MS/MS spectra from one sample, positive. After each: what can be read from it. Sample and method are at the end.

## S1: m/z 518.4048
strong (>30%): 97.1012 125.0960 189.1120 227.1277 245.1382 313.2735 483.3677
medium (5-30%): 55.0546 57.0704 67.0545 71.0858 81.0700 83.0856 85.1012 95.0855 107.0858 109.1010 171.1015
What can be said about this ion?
Neutral losses: H2O + NH3 to 483.3677. Main product ions: 313.2735 C19H37O3+, 245.1382 C12H21O5+, 227.1277 C12H19O4+. Tentative composition C28H56NO7+. RT = 8.4 min

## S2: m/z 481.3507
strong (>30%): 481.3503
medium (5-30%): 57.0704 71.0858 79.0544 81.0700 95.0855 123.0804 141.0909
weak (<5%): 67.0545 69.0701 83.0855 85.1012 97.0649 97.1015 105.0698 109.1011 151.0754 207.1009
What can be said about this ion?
Assigned ions: 123.0804 C8H11O+, 95.0855 C7H11+, 81.0700 C6H9+, 71.0858 C5H11+. Tentative composition C28H49O6+. RT = 8.4 min

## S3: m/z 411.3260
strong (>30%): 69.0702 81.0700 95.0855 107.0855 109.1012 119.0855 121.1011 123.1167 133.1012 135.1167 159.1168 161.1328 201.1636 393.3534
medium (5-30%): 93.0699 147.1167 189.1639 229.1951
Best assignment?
Tentative formulas, best first: C28H43O2+ (score 0.88, explains 95%). If C28H43O2+: main product ions: 201.1636 C15H21+, 133.1012 C10H13+, 109.1012 C8H13+, 107.0855 C8H11+, 95.0855 C7H11+, 81.0700 C6H9+. RT = 8.3 min

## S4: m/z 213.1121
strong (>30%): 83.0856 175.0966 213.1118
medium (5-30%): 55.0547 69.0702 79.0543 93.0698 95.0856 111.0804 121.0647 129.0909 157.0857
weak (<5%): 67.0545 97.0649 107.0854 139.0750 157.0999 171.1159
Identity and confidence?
Peaks explained: 175.0966 C8H15O4+, 83.0856 C6H11+. Ion C11H17O4+, likely [M+H]+ of C11H16O4; structure open. RT = 8.3 min.
Candidates, with the chance of each: 8-oxo-8-prop-2-ynoxyoctanoic acid, C#CCOC(=O)CCCCCCC(=O)O as [M+H]+, p=0.15; 8-(oxiran-2-ylmethoxy)-8-oxooctanoic acid, O=C(O)CCCCCCC(=O)OCC1CO1 as [M+H-H2O]+, p=0.07; none of these, p=0.78

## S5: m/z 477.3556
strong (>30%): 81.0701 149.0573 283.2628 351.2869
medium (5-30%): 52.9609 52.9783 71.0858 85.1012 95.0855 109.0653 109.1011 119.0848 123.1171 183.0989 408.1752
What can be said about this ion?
By mass alone: 95.0855 C7H11+, 81.0701 C6H9+, 71.0858 C5H11+. RT = 8.3 min

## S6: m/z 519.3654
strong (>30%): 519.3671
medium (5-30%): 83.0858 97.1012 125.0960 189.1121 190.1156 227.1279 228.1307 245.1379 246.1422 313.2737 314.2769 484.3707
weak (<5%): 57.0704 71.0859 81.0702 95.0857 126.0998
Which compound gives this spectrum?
By mass alone: 125.0960 C8H13O+, 97.1012 C7H13+, 83.0858 C6H11+. RT = 8.4 min

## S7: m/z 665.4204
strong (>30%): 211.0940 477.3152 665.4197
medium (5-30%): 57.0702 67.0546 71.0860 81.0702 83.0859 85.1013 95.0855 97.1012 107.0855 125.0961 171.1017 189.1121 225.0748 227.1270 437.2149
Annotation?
Fragment formulas: 437.2149 C21H34NaO8+, 211.0940 C9H16NaO4+, 97.1012 C7H13+. Tentative composition C35H62NaO10+. RT = 8.4 min

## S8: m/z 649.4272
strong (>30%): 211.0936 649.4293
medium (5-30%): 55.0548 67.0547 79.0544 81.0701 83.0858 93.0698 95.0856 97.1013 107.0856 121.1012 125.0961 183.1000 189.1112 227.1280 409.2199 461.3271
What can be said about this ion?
By mass alone: 125.0961 C8H13O+, 107.0856 C8H11+, 97.1013 C7H13+. RT = 8.4 min

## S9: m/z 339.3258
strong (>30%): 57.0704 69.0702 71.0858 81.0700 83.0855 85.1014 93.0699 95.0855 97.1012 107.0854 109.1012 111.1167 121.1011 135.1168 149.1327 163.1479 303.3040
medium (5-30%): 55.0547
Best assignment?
Neutral losses: 2 H2O to 303.3040. [M+H-H2O]+ of C22H44O3; a weak lead is 8-hydroxydocosanoic acid, CCCCCCCCCCCCCCC(O)CCCCCCC(=O)O or something close to it. Likely class: Fatty Acyls. RT = 8.3 min

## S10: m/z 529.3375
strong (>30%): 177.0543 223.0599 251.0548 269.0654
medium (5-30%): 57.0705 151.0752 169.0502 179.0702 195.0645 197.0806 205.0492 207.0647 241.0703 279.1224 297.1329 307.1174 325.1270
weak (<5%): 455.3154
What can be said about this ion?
Tentative composition C28H49O9+. Another ion of the same compound would help confirm this. RT = 8.2 min

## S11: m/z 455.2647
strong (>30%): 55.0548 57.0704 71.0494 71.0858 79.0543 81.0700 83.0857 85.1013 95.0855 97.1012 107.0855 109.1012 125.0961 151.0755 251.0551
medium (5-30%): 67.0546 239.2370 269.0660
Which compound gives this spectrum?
Fragment formulas: 125.0961 C8H13O+, 97.1012 C7H13+, 95.0855 C7H11+, 83.0857 C6H11+, 71.0858 C5H11+, 57.0704 C4H9+. Tentative composition C24H39O8+. RT = 8.5 min

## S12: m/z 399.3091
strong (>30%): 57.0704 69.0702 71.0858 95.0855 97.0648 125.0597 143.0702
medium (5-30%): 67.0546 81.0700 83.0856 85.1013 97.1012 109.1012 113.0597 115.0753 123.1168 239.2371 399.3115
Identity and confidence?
Fragment formulas: 125.0597 C7H9O2+, 97.0648 C6H9O+, 69.0702 C5H9+. Tentative composition C23H43O5+. RT = 8.4 min

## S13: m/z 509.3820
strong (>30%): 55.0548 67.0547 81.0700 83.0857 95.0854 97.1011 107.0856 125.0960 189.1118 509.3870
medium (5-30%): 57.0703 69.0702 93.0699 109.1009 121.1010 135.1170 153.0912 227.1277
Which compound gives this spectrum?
By mass alone: 125.0960 C8H13O+, 97.1011 C7H13+, 83.0857 C6H11+. Tentative formulas, best first: C30H53O6+ (score 0.41, explains 95%). RT = 8.5 min

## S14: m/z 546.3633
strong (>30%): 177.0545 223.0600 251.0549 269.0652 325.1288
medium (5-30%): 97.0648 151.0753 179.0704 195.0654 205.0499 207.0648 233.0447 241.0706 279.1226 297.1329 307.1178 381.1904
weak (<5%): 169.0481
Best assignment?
Fragment formulas: 269.0652 C12H13O7+, 251.0549 C12H11O6+, 223.0600 C11H11O5+. Ion C28H52NO9+, likely [M+NH4]+ of C28H48O9; structure open. RT = 8.2 min

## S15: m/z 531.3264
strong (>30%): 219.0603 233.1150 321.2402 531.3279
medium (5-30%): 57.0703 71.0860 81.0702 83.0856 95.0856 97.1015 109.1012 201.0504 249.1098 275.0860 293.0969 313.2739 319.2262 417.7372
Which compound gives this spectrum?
By mass alone: 95.0856 C7H11+, 83.0856 C6H11+, 57.0703 C4H9+. RT = 8.3 min

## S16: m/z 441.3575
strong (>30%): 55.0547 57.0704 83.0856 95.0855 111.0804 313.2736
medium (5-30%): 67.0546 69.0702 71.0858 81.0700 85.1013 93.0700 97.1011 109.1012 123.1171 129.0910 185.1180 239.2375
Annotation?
Tentative composition C26H49O5+. Another ion of the same compound would help confirm this. RT = 8.4 min

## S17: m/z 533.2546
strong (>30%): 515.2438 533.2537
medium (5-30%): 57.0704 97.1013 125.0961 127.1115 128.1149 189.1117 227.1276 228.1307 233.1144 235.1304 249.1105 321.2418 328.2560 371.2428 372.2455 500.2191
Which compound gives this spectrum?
Neutral losses: H2O to 515.2438. Ion C33H33N4O3+, likely [M+H]+ of C33H32N4O3; structure open. Likely class: Tetrapyrroles and derivatives. A better scan would help confirm this. RT = 8.3 min

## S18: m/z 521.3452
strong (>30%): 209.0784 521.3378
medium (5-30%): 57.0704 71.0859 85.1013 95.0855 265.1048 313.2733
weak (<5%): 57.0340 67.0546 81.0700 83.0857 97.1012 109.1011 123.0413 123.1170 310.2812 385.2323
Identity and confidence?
By mass alone: 85.1013 C6H13+, 71.0859 C5H11+, 57.0704 C4H9+. Tentative formulas, best first: C28H50NaO7+ (score 0.08, explains 91%). RT = 8.4 min

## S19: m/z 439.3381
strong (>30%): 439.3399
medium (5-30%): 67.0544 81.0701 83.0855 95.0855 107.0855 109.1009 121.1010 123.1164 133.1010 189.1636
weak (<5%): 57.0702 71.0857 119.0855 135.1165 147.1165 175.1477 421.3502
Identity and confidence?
Tentative formulas, best first: C30H47S+ (score 0.54, explains 92%). If C30H47S+: main product ions: 189.1636 C14H21+, 109.1009 C8H13+, 95.0855 C7H11+, 81.0701 C6H9+. RT = 8.5 min

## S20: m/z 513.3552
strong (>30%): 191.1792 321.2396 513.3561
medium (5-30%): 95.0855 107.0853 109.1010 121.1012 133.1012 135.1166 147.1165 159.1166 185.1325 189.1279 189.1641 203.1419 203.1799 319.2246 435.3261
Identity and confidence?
Peaks explained: 321.2396 C18H34NaO3+, 191.1792 C14H23+, 135.1166 C10H15+. Tentative composition C30H50NaO5+. RT = 8.3 min

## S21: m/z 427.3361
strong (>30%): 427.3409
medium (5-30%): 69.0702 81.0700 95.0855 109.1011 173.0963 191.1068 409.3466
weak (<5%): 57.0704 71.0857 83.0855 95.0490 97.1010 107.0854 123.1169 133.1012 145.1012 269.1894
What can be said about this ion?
By mass alone: 109.1011 C8H13+, 95.0855 C7H11+, 81.0700 C6H9+. RT = 8.4 min

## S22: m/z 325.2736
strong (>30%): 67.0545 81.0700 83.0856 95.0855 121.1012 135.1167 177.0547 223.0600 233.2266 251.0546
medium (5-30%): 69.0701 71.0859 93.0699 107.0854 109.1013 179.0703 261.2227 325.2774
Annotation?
Main product ions: 135.1167 C10H15+, 95.0855 C7H11+, 83.0856 C6H11+, 81.0700 C6H9+. Tentative composition C20H37O3+. RT = 8.3 min

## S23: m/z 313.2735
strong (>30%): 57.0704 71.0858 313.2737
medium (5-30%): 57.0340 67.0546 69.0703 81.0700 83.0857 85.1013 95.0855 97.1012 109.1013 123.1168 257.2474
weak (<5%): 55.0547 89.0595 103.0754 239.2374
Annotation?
Likely the lipid MG 16:0 (C19H38O4, [M+H-H2O]+). RT = 8.5 min

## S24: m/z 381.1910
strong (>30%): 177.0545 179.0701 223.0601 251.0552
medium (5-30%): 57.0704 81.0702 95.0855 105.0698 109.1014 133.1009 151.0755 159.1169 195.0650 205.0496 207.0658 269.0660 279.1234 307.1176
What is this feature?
Peaks explained: 251.0552 C12H11O6+, 223.0601 C11H11O5+, 205.0496 C11H9O4+, 195.0650 C10H11O4+, 179.0701 C10H11O3+, 177.0545 C10H9O3+. Tentative composition C20H29O7+. RT = 8.3 min

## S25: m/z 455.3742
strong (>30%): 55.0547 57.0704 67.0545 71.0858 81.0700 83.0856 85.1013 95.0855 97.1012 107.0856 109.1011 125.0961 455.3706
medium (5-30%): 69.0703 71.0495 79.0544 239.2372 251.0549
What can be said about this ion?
Fragment formulas: 125.0961 C8H13O+, 97.1012 C7H13+. Tentative composition C27H51O5+. Likely class: Glycerolipids. RT = 8.5 min

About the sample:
Source given for the study: environmental samples
Mass spectrometer: Q Exactive
Study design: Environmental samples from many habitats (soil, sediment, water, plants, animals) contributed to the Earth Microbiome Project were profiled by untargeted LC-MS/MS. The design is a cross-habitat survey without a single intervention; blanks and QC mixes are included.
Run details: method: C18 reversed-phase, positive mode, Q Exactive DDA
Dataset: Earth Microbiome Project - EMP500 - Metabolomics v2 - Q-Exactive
